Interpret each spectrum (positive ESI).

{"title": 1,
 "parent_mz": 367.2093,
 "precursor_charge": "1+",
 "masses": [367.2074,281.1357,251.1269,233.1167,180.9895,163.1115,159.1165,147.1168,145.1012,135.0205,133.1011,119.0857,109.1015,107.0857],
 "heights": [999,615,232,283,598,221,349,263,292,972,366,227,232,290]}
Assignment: Small ions: 163.1115 C11H15O+, 159.1165 C12H15+, 147.1168 C11H15+, 145.1012 C11H13+, 133.1011 C10H13+, 119.0857 C9H11+, 109.1015 C8H13+, 107.0857 C8H11+. Retention 4.4 min.

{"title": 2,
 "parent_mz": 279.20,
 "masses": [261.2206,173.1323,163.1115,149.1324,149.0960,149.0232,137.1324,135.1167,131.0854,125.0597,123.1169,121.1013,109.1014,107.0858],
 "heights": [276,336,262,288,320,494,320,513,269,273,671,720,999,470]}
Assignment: No annotation. Retention 4.4 min.

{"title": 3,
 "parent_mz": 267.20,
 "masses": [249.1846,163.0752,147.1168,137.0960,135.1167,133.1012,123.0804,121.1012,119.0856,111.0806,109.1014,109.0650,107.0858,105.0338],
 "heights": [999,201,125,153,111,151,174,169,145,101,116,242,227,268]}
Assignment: Unassigned. Retention 4.4 min.

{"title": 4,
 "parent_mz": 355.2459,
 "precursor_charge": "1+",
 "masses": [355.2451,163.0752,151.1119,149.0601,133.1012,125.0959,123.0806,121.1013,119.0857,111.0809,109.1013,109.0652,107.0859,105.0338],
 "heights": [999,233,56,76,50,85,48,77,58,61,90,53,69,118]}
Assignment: Small ions: 151.1119 C10H15O+, 133.1012 C10H13+, 125.0959 C8H13O+, 123.0806 C8H11O+, 119.0857 C9H11+, 111.0809 C7H11O+, 109.1013 C8H13+, 109.0652 C7H9O+, 107.0859 C8H11+. Retention 4.4 min.

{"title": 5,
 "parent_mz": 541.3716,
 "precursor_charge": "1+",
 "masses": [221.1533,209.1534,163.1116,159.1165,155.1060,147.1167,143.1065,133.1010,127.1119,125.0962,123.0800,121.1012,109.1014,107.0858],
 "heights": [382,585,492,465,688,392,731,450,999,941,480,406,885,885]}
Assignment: Small ions: 163.1116 C11H15O+, 159.1165 C12H15+, 147.1167 C11H15+, 143.1065 C8H15O2+, 133.1010 C10H13+, 127.1119 C8H15O+, 125.0962 C8H13O+, 109.1014 C8H13+, 107.0858 C8H11+. Retention 4.4 min.

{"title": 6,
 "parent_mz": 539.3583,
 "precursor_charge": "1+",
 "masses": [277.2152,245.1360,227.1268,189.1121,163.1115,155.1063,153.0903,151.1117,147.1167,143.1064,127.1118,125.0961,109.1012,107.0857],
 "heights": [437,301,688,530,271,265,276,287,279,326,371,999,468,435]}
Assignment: Small ions: 163.1115 C11H15O+, 155.1063 C9H15O2+, 151.1117 C10H15O+, 147.1167 C11H15+, 143.1064 C8H15O2+, 127.1118 C8H15O+, 125.0961 C8H13O+, 109.1012 C8H13+, 107.0857 C8H11+. Retention 4.4 min.

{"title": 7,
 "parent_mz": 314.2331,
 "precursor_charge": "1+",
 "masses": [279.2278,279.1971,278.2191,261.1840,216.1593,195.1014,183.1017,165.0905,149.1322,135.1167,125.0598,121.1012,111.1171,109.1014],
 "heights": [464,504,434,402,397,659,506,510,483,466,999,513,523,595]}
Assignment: Small ions: 149.1322 C11H17+, 135.1167 C10H15+, 125.0598 C7H9O2+, 111.1171 C8H15+, 109.1014 C8H13+. Retention 4.4 min.

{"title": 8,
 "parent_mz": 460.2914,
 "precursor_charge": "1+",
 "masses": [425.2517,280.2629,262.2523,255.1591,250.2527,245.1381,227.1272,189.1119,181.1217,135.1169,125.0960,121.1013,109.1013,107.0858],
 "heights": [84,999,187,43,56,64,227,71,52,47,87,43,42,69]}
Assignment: Small ions: 125.0960 C8H13O+, 107.0858 C8H11+. Retention 4.4 min.

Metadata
Organisms in the study include: Homo sapiens, Felis catus
MS platform: qExactive
This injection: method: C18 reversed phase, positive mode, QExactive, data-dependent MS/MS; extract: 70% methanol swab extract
Title: Fermentation Festival Samples GNPS
MassIVE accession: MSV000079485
